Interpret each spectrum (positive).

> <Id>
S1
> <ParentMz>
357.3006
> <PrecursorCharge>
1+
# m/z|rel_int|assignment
57.0706|34|C4H9+
69.0705|39|C5H9+
71.0862|19|C5H11+
81.0705|53|C6H9+
83.0860|48|C6H11+
90.9771|43|
95.0859|55|C7H11+
97.1015|17|C7H13+
109.1014|18|C8H13+
111.0807|60|C7H11O+
111.1171|17|C8H15+
121.1013|41|C9H13+
135.1169|55|C10H15+
149.1324|41|C11H17+
163.1483|14|C12H19+
220.9349|14|
247.2428|100|C18H31+
265.2530|81|C18H33O+
297.2784|41|C19H37O2+
309.9004|18|
317.1659|16|
333.8524|34|
//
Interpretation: Tentatively methyl 10-acetyloxyoctadecanoate, CCCCCCCCC(CCCCCCCCC(=O)OC)OC(C)=O or a related isomer (C21H40O4, [M+H]+). Retention time: 268 s.
Candidates for C21H40O4 [M+H]+, with the chance of each: 0.08 methyl 9-acetyloxyoctadecanoate, CCCCCCCCCC(CCCCCCCC(=O)OC)OC(C)=O; 0.04 methyl 10-acetyloxyoctadecanoate, CCCCCCCCC(CCCCCCCCC(=O)OC)OC(C)=O; 0.88 something else

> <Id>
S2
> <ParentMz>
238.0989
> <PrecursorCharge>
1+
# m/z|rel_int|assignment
55.9352|26|
57.0707|20|C4H9+
59.0499|21|C3H7O+
67.0550|21|C5H7+
69.0705|22|C5H9+
81.0705|29|C6H9+
83.0859|18|C6H11+
89.0602|54|
95.0861|36|C7H11+
97.1016|15|C7H13+
107.0858|17|C8H11+
109.1015|23|C8H13+
121.1014|19|C9H13+
125.0156|56|C7H6Cl+
133.0858|21|
135.1169|15|C10H15+
179.0623|52|C11H12Cl+
183.9125|25|
207.0572|50|C12H12ClO+
213.9227|68|
220.0890|61|C13H15ClN+
238.0996|100|C13H17ClNO+ precursor
//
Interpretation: The ion is C13H17ClNO+. Likely class: Benzene and substituted derivatives. Retention time: 273 s.

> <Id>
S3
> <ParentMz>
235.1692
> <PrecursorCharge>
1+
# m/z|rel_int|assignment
57.0707|13|C4H9+
67.0549|11|C5H7+
69.0705|7|C5H9+
81.0705|20|C6H9+
84.9602|21|
95.0860|32|C7H11+
97.1016|7|C7H13+
99.9874|13|
109.1017|19|C8H13+
113.0598|11|C6H9O2+
121.1011|7|C9H13+
133.1014|7|C10H13+
139.9824|8|
165.9977|9|
176.9716|9|
179.1067|16|C11H15O2+
190.0038|8|
208.0139|21|
210.9513|27|
217.1952|12|
217.9598|7|
235.1692|100|C15H23O2+ precursor
//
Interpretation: Best ion formula, uncertain: C15H23O2+. Retention time: 273 s.

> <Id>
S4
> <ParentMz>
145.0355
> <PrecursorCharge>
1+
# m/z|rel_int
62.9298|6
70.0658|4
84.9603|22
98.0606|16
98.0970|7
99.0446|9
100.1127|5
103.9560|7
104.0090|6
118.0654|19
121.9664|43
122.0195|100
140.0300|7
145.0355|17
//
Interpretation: No formula scored well. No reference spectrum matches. Retention time: 273 s.

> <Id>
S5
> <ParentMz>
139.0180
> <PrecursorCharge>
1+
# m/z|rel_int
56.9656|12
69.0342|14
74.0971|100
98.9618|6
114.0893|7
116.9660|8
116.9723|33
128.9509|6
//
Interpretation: No formula scored well. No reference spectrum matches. Retention time: 276 s.

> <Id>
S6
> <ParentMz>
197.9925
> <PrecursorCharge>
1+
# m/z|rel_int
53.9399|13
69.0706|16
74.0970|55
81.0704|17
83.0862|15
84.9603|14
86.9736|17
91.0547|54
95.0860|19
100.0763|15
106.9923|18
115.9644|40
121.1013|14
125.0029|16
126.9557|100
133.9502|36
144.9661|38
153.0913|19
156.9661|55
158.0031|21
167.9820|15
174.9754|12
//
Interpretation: Losses from the precursor: CH2O to 167.9820. No formula scored well. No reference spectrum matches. Retention time: 280 s.

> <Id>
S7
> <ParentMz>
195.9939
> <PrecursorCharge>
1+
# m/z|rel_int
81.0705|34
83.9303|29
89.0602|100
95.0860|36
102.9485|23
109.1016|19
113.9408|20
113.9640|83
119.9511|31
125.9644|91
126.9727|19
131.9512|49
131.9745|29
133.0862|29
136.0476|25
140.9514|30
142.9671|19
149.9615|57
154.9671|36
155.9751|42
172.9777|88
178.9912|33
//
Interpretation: Likely inorganic or metal-containing ion. Retention time: 283 s.

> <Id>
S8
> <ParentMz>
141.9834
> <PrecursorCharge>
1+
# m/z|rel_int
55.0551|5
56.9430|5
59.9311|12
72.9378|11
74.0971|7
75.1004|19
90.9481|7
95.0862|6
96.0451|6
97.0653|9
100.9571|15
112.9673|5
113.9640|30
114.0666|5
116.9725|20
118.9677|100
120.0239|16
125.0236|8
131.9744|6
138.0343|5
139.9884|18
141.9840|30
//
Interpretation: No formula scored well. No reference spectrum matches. Retention time: 287 s.

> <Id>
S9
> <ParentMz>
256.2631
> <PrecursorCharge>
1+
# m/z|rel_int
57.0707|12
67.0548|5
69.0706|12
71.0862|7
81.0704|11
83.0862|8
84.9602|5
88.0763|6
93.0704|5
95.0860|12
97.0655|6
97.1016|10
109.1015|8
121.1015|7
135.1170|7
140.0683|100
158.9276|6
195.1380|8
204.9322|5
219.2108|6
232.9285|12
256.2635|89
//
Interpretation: Best ion formula, uncertain: C16H34NO+. Retention time: 305 s.

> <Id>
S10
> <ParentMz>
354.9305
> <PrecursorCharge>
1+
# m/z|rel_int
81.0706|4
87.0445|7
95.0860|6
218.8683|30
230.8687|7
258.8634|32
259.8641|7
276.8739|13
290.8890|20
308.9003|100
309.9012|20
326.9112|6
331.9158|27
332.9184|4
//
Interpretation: Likely inorganic or metal-containing ion. Retention time: 313 s.

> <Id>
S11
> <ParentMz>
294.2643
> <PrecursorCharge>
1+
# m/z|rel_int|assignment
57.0707|21|C4H9+
58.0660|19|
59.0499|100|C3H7O+
67.0548|15|C5H7+
69.0707|12|C5H9+
81.0706|26|C6H9+
83.0862|6|C6H11+
84.9603|5|
93.0704|7|C7H9+
95.0861|26|C7H11+
101.0603|32|C5H9O2+
107.0859|13|C8H11+
109.1016|18|C8H13+
115.1119|19|C7H15O+
115.9643|6|
121.1011|14|C9H13+
123.1170|6|C9H15+
135.1172|15|C10H15+
147.1164|6|C11H15+
173.1534|18|
249.2048|20|
277.2160|23|
//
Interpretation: Best ion formula, uncertain: C15H36NO4+. This spectrum alone may not be enough to confirm it. Retention time: 314 s.

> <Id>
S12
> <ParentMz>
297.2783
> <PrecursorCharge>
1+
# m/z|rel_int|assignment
57.0707|58|C4H9+
67.0549|38|C5H7+
69.0706|88|C5H9+
71.0862|45|C5H11+
81.0705|80|C6H9+
83.0861|74|C6H11+
85.1018|35|C6H13+
93.0703|33|C7H9+
95.0860|86|C7H11+
97.0653|32|C6H9O+
97.1017|82|C7H13+
107.0859|47|C8H11+
109.1015|46|C8H13+
111.1172|46|C8H15+
121.1014|66|C9H13+
123.1171|30|C9H15+
135.1170|75|C10H15+
149.1326|50|C11H17+
163.1480|36|C12H19+
247.2422|100|C18H31+
265.2527|67|C18H33O+
279.2319|33|
//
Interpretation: Tentatively the lipid FA 18:1 methyl ester (C19H36O2, [M+H]+). Retention time: 321 s.

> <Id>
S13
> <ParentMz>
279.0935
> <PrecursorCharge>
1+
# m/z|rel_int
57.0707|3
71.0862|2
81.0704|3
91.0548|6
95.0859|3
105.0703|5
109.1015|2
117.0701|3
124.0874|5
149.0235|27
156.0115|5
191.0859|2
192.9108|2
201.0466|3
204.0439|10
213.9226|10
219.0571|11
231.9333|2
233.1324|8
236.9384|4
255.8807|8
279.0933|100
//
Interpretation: Best ion formula, uncertain: C18H16OP+. This spectrum alone may not be enough to confirm it. Retention time: 322 s.

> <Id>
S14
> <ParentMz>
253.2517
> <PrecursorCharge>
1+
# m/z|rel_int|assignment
55.0550|23|C4H7+
57.0707|28|C4H9+
67.0550|33|C5H7+
69.0706|49|C5H9+
71.0497|14|C4H7O+
71.0863|18|C5H11+
81.0704|72|C6H9+
83.0861|67|C6H11+
95.0860|100|C7H11+
97.1017|35|C7H13+
107.0859|13|C8H11+
109.1015|65|C8H13+
111.1171|15|C8H15+
121.1014|20|C9H13+
123.1170|27|C9H15+
135.1171|18|C10H15+
137.1325|12|C10H17+
155.9748|20|
208.2064|19|
228.9220|13|
230.8917|38|
248.9019|12|
//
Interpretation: Likely formula C17H32O ([M+H]+, ion C17H33O+). Retention time: 336 s.

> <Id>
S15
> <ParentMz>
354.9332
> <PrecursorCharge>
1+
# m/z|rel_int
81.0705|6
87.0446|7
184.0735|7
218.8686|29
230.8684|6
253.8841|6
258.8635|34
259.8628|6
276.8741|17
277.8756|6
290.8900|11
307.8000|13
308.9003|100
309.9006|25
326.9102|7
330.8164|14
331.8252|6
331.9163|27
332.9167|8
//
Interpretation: Likely inorganic or metal-containing ion. Retention time: 350 s.

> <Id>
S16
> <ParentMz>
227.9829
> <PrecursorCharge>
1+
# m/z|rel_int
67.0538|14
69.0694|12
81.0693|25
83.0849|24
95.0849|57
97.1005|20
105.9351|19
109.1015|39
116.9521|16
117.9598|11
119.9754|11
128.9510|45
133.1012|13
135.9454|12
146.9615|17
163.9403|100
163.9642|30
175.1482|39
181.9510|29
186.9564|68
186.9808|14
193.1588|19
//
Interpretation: Probably not a sample metabolite as such: iron adduct ion, FeC6H8N2O4+. Retention time: 361 s.

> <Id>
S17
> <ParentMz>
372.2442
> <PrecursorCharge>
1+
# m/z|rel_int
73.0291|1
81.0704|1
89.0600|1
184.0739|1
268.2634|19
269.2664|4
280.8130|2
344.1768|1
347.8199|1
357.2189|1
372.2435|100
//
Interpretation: By mass alone: 89.0600 C4H9O2+, 81.0704 C6H9+, 73.0291 C3H5O2+. No formula scored well. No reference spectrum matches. Retention time: 362 s.

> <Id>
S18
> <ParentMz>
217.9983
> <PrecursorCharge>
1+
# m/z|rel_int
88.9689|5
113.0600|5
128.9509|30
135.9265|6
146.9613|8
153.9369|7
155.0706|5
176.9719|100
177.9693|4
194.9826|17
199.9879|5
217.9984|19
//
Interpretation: Likely inorganic or metal-containing ion. Retention time: 362 s.

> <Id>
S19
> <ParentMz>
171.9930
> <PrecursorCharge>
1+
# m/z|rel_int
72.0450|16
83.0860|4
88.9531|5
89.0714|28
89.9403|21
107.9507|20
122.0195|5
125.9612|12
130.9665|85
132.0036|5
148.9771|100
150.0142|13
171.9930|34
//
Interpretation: Likely inorganic or metal-containing ion. Retention time: 363 s.

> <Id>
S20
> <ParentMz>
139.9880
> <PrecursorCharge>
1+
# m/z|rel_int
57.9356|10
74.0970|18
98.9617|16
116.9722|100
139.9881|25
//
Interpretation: Likely inorganic or metal-containing ion. This scan alone may not settle the call. Retention time: 363 s.

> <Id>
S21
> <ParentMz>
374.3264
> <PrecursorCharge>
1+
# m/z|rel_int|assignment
57.0707|4|C4H9+
184.0738|5|
253.8657|4|
255.2318|100|C16H31O2+
256.2353|16|
374.3283|28|C21H44NO4+ precursor
//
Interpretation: Tentatively bis(2-hydroxyethyl)-methyl-(2-tetradecanoyloxyethyl)azanium, CCCCCCCCCCCCCC(=O)OCC[N+](C)(CCO)CCO or a related isomer (C21H44NO4, [M]+). Retention time: 364 s.
Candidates for C21H44NO4 [M]+, with the chance of each: 0.59 bis(2-hydroxyethyl)-methyl-(2-tetradecanoyloxyethyl)azanium, CCCCCCCCCCCCCC(=O)OCC[N+](C)(CCO)CCO; 0.41 something else

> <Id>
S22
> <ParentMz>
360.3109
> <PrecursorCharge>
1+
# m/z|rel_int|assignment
57.0707|21|C4H9+
70.0708|20|
83.0859|27|C6H11+
93.0703|10|C7H9+
95.0861|42|C7H11+
97.0653|10|C6H9O+
107.0859|28|C8H11+
109.1013|34|C8H13+
115.9645|9|
117.9597|54|
121.1014|30|C9H13+
135.1170|100|C10H15+
136.1203|9|
149.1326|9|C11H17+
153.1275|23|C10H17O+
184.0737|24|
191.1797|84|C14H23+
192.1823|16|
209.1910|16|
319.1940|78|
337.2040|39|
360.3125|21|C20H42NO4+ precursor
//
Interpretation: Best ion formula, uncertain: C20H42NO4+. Retention time: 364 s.

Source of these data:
Mass spectrometer: Q Exactive
Sample: method: polar-C18, positive PRM, Q Exactive Plus; run type: blank
Title: Massive UTEP BB Pos PRM 04192019
Accession: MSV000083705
